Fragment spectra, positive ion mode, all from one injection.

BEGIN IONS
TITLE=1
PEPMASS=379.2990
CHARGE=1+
57.0706 3 C4H9+
66.9537 7
69.0705 4 C5H9+
71.0861 3 C5H11+
81.0704 4 C6H9+
83.0860 4 C6H11+
95.0859 4 C7H11+
109.1015 6 C8H13+
121.1014 2
123.1169 2 C9H15+
133.1013 1 C10H13+
157.1013 5 C12H13+
159.1165 2 C12H15+
171.1169 3 C13H15+
173.0960 3 C12H13O+
175.1115 3 C12H15O+
183.1168 15 C14H15+
195.1171 2 C15H15+
197.1326 3 C15H17+
199.1113 2 C14H15O+
209.1324 2 C16H17+
211.1482 1 C16H19+
213.1272 2 C15H17O+
221.1324 2 C17H17+
223.1478 3 C17H19+
227.1429 3 C16H19O+
239.1429 3 C17H19O+
241.1585 3 C17H21O+
249.1638 9 C19H21+
253.1584 3 C18H21O+
267.1741 9 C19H23O+
297.2578 1 C22H33+ loss of C5H6O
309.2570 1
361.2885 20
364.2757 3
379.2990 100 C27H39O+ precursor
END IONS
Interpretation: C27H39O+; most likely C27H42O3 as [M+H-2H2O]+. No structure assigned. Eluted at 14.2 min.

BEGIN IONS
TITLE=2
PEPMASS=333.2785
57.0707 31 C4H9+
59.0499 12 C3H7O+
67.0549 27 C5H7+
69.0705 10 C5H9+
71.0862 27 C5H11+
79.0548 8 C6H7+
81.0705 49 C6H9+
83.0861 12 C6H11+
85.1017 24 C6H13+
87.0446 19 C4H7O2+
93.0704 16 C7H9+
95.0860 59 C7H11+
97.1017 9 C7H13+
98.9846 100
105.0703 9 C8H9+
107.0859 20 C8H11+
109.1015 43 C8H13+
115.0393 17
119.0858 18 C9H11+
121.1014 50
123.1171 21 C9H15+
133.1013 14 C10H13+
135.1169 35 C10H15+
149.0959 8 C10H13O+
149.1325 18 C11H17+
163.1481 16 C12H19+
176.9892 10
177.0911 8 C11H13O2+
177.1638 13 C13H21+
191.1793 9 C14H23+
203.1794 36 C15H23+
205.1953 8 C15H25+
249.1848 10 C16H25O2+ loss of C6H12
251.2007 10 C16H27O2+ loss of C6H10
315.2316 11
333.2786 65 C22H37O2+ precursor
END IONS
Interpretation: The ion is C22H37O2+. Eluted at 14.4 min.

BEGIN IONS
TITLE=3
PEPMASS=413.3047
57.0706 12 C4H9+
69.0705 17 C5H9+
71.0861 16 C5H11+
81.0704 18 C6H9+
83.0860 10 C6H11+
93.0703 8 C7H9+
95.0859 20 C7H11+
97.1016 11 C7H13+
105.0701 8 C8H9+
107.0859 11 C8H11+
109.1016 14 C8H13+
111.0808 10 C7H11O+
111.1171 11 C8H15+
119.0857 12 C9H11+
121.1013 11
123.0805 8 C8H11O+
133.1013 8 C10H13+
135.0805 8 C9H11O+
145.1013 10 C11H13+
147.0804 8 C10H11O+
147.1168 8 C11H15+
149.0963 8 C10H13O+
151.0754 12 C9H11O2+
161.0962 11 C11H13O+
173.0960 11 C12H13O+
199.1120 8 C14H15O+
203.1794 9 C15H23+
237.1640 8 C18H21+
255.1746 8 C18H23O+
283.1688 13
309.2575 9 C23H33+
349.2877 14
367.2987 27
377.2833 25
395.2939 59
413.3046 100 C27H41O3+ precursor
END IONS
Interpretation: The ion is C27H41O3+. Eluted at 14.5 min.

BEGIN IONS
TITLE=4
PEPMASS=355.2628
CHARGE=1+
67.0549 11 C5H7+
73.0474 39
80.9484 12
81.0704 21 C6H9+
91.0578 100
93.0703 10 C7H9+
95.0859 19 C7H11+
101.0408 10
105.0702 9 C8H9+
107.0857 12 C8H11+
109.1014 10 C8H13+
117.0701 15 C9H9+
119.0856 12 C9H11+
121.1014 19
131.0855 14 C10H11+
133.1012 15 C10H13+
135.1167 13 C10H15+
145.1011 13 C11H13+
147.1167 12 C11H15+
149.1324 11 C11H17+
157.1012 8 C12H13+
161.1323 7 C12H17+
163.1479 7 C12H19+
171.1169 9 C13H15+
173.1326 10 C13H17+
175.1479 15 C13H19+
177.1636 8 C13H21+
185.1323 9 C14H17+
187.1479 10 C14H19+
189.1634 14 C14H21+
213.1637 10 C16H21+
227.1792 11 C17H23+
285.0093 78
303.0197 7
337.2518 8
355.2625 97 C24H35O2+ precursor
END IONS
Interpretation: Ion formula probably C24H35O2+. The call may need more than this one scan. Eluted at 14.3 min.

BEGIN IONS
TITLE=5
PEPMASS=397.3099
57.0707 9 C4H9+
69.0705 10 C5H9+
71.0862 10 C5H11+
81.0704 13 C6H9+
83.0860 10 C6H11+
95.0859 20 C7H11+
97.1016 7 C7H13+
107.0858 13 C8H11+
109.1014 15 C8H13+
121.1013 8
123.1170 8 C9H15+
131.0855 9 C10H11+
133.1013 10 C10H13+
135.1169 8 C10H15+
143.0855 8 C11H11+
145.1011 15 C11H13+
157.1012 7 C12H13+
159.1169 9 C12H15+
173.0960 15 C12H13O+
175.1116 7 C12H15O+
185.1323 8 C14H17+
191.1065 24 C12H15O2+
197.1326 9 C15H17+
199.1480 7 C15H19+
211.1480 7 C16H19+
219.2104 12 C16H27+
239.1787 11
249.1632 9
267.1739 19
285.1843 15
339.2678 9
351.3040 30
361.2886 13
369.3141 14
379.2990 81
397.3095 100 C27H41O2+ precursor
END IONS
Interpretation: The ion is C27H41O2+. Class: Steroids and steroid derivatives. Eluted at 14.5 min.

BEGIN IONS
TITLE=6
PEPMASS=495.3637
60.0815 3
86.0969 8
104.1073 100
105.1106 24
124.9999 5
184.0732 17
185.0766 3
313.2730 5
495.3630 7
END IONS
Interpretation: Small ions: 104.1073 C5H14NO+, 86.0969 C5H12N+. Commonly read as 104.1073 (choline), though other structures fit. Formula: undetermined. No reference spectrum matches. Eluted at 14.1 min.

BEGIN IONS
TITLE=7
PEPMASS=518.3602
60.0815 3
86.0969 11 C5H12N+
104.1074 100 C5H14NO+
125.0000 3
184.0733 16 C5H15NO4P+
459.2477 9
518.3599 4 C27H53NO6P+ precursor
END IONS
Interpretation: A weak lead: LPC O-19:3, C27H52NO6P, [M+H]+. Eluted at 13.9 min.

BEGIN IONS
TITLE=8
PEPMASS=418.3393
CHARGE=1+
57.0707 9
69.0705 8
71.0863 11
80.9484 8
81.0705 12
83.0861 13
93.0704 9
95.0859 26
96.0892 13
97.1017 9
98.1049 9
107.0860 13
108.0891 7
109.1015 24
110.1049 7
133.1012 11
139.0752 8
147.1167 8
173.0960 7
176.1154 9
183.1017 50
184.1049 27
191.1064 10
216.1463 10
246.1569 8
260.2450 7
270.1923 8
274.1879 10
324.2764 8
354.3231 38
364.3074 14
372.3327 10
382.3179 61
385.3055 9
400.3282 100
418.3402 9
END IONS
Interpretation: Small ions: 147.1167 C11H15+, 133.1012 C10H13+, 109.1015 C8H13+, 107.0860 C8H11+, 97.1017 C7H13+, 95.0859 C7H11+, 93.0704 C7H9+, 83.0861 C6H11+, 81.0705 C6H9+, 69.0705 C5H9+. Formula: undetermined. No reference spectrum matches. Eluted at 14.4 min.

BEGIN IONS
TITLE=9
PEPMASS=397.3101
57.0707 16 C4H9+
69.0706 15 C5H9+
71.0862 18 C5H11+
81.0704 17 C6H9+
83.0861 12 C6H11+
95.0860 25 C7H11+
97.1016 12 C7H13+
105.0702 11 C8H9+
107.0857 13 C8H11+
109.1015 20 C8H13+
121.1014 14
131.0855 11 C10H11+
133.1012 15 C10H13+
145.1011 30 C11H13+
157.1012 13 C12H13+
159.1167 19 C12H15+
169.1011 11 C13H13+
171.1166 11 C13H15+
183.1168 18 C14H15+
185.1324 16 C14H17+
191.1065 13 C12H15O2+
197.1325 21 C15H17+
199.1479 15 C15H19+
211.1479 12 C16H19+
238.1716 11 C18H22+•
239.1792 26 C18H23+
249.1635 13
267.1739 19
285.1843 11
309.2574 13
311.2729 21
351.3040 76
369.2802 15 C25H37O2+ loss of C2H4
369.3147 100
379.2990 69
397.3096 93 C27H41O2+ precursor
END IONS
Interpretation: The ion is C27H41O2+. Eluted at 14.0 min.

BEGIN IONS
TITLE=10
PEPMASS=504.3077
55.0548 3
57.0341 4 C3H5O+
60.0813 4
67.0550 15 C5H7+
69.0706 8 C5H9+
79.0548 5 C6H7+
81.0704 21 C6H9+
83.0860 7 C6H11+
86.0969 22 C5H12N+
91.0547 4
93.0703 13 C7H9+
95.0859 22 C7H11+
97.1015 3
104.1073 56 C5H14NO+
105.0701 4
107.0858 10 C8H11+
109.1014 11 C8H13+
119.0857 3
121.1013 12
123.1169 5 C9H15+
124.9999 7 C2H6O4P+
129.0547 4 C6H9O3+
131.0856 3
133.1011 4
135.1168 9 C10H15+
173.1325 3
177.1638 3
181.0258 12 C5H10O5P+
184.0732 21 C5H15NO4P+
240.0994 10 C8H19NO5P+
271.2412 4
332.2946 4 C22H38NO+
363.2888 100
END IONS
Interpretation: The ion is C25H47NO7P+. Eluted at 14.0 min.

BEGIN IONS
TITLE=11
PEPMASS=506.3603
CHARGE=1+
60.0815 4
86.0969 8 C5H12N+
104.1073 100 C5H14NO+
124.9999 4
168.0783 12 C5H15NO3P+
184.0732 16 C5H15NO4P+
506.3598 6 C26H53NO6P+ precursor
END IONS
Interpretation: Probably LPC O-18:2, C26H52NO6P, as [M+H]+. Eluted at 14.4 min.

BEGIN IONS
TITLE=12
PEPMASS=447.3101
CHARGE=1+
57.0707 5 C4H9+
69.0706 4 C5H9+
71.0863 6 C5H11+
81.0704 11 C6H9+
83.0861 8 C6H11+
85.1017 4
91.0578 5
95.0859 91 C7H11+
97.1016 4
99.0810 5 C6H11O+
109.0651 6 C7H9O+
109.1014 10 C8H13+
111.0807 5 C7H11O+
111.1170 7 C8H15+
123.1170 10 C9H15+
125.0598 15 C7H9O2+
127.0754 9 C7H11O2+
131.0854 5 C10H11+
133.1013 4
137.1325 6 C10H17+
145.1011 5 C11H13+
149.0233 18 C8H5O3+
151.1480 6 C11H19+
177.0910 4 C11H13O2+
189.1270 4
191.1066 13 C12H15O2+
205.1221 4 C13H17O2+
207.2106 20 C15H27+
245.2262 4 C18H29+
255.2105 8 C19H27+
257.2261 10 C19H29+
273.2209 30
285.2209 6
291.2315 6
303.2314 100
361.0251 4
END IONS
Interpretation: The ion is C27H43O5+. Eluted at 14.3 min.
Candidates for C27H42O5 [M+H]+, with the chance of each: 0.18 CC(C)CCCC(C)C1CCC2C(=CC(=O)OC3(C)CCC(O)CC3=O)C(=O)CCC21C; 0.82 not listed

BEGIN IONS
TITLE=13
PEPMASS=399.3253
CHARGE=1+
57.0707 11 C4H9+
69.0705 9 C5H9+
71.0861 14 C5H11+
81.0704 16 C6H9+
83.0861 14 C6H11+
95.0860 28 C7H11+
97.1016 12 C7H13+
107.0859 11 C8H11+
109.1015 19 C8H13+
121.1014 9
123.1170 9 C9H15+
133.1012 14 C10H13+
135.1168 8 C10H15+
139.0753 15 C8H11O2+
145.1011 12 C11H13+
147.1167 10 C11H15+
157.1011 15 C12H13+
159.1167 11 C12H15+
171.1167 11 C13H15+
173.0960 12 C12H13O+
175.1116 23 C12H15O+
185.1324 9 C14H17+
191.1065 20 C12H15O2+
193.1950 12 C14H25+
201.1273 11 C14H17O+
205.1949 13 C15H25+
227.1428 12 C16H19O+
251.1792 13
269.1896 21
299.2729 12
339.3039 11
341.2833 11
353.3197 24
363.3041 40
381.3147 92
399.3252 100 C27H43O2+ precursor
END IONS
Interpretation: The ion is C27H43O2+. Eluted at 14.3 min.
Candidates for C27H42O2 [M+H]+, with the chance of each: 0.11 CC(C)CCCC(C)C1CCC2C3=C(CCC21C)C1(C)CCC(O)CC1=CC3=O; 0.89 not listed

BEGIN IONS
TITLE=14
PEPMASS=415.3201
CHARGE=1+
69.0705 18 C5H9+
71.0861 21 C5H11+
81.0704 34 C6H9+
83.0861 23 C6H11+
93.0703 20 C7H9+
95.0859 44 C7H11+
97.1016 18 C7H13+
105.0702 36 C8H9+
107.0858 27 C8H11+
109.1014 29 C8H13+
119.0857 27 C9H11+
121.1014 24
123.1169 19 C9H15+
131.0856 39 C10H11+
133.1012 56 C10H13+
135.1168 20 C10H15+
145.1011 52 C11H13+
147.1167 20 C11H15+
149.0961 19 C10H13O+
157.1011 33 C12H13+
163.1115 26 C11H15O+
183.1169 23 C14H15+
205.1949 21 C15H25+
209.1324 29 C16H17+
231.2105 18 C17H27+
267.1739 22
285.1845 20
337.2883 23
349.2884 42
351.3039 37
361.2883 27
367.2990 61
369.3145 31
379.2990 78
397.3095 100
415.3205 46 C27H43O3+ precursor
END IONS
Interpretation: The ion is C27H43O3+. May be an in-source fragment. Eluted at 14.4 min.

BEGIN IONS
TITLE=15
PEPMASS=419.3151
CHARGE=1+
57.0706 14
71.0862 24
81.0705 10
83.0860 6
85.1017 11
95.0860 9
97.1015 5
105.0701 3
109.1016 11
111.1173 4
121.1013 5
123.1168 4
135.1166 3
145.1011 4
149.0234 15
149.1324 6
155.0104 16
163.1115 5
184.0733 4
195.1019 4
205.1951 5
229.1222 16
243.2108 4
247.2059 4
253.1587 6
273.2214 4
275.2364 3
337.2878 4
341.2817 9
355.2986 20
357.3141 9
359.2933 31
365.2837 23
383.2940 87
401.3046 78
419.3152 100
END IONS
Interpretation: Ion formula probably C26H43O4+. Eluted at 14.2 min.

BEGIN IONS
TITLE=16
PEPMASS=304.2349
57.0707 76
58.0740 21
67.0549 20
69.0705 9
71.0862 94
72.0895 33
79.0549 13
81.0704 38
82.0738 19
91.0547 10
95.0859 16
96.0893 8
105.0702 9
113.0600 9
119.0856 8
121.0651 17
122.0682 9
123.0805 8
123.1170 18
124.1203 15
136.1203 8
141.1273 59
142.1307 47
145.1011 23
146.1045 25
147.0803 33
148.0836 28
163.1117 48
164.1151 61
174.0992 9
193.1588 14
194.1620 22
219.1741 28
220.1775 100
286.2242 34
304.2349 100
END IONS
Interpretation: Mass differences fit H2O to 286.2242. Small ions: 141.1273 C9H17O+, 123.1170 C9H15+, 123.0805 C8H11O+, 95.0859 C7H11+, 91.0547 C7H7+, 81.0704 C6H9+, 79.0549 C6H7+, 71.0862 C5H11+, 69.0705 C5H9+, 67.0549 C5H7+. Formula: undetermined. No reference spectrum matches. Eluted at 13.9 min.

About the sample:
Study organism: Bathymodiolus antarcticus|1684310
Instrument: Q Exactive
Preparation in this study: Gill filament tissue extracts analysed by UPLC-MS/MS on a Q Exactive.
Material: gill filament
Dataset: MetaboLights MTBLS746 - GNPS Spatial metabolomics of in situ, host-microbe interactions (UPLC-MS/MS assay)
MassIVE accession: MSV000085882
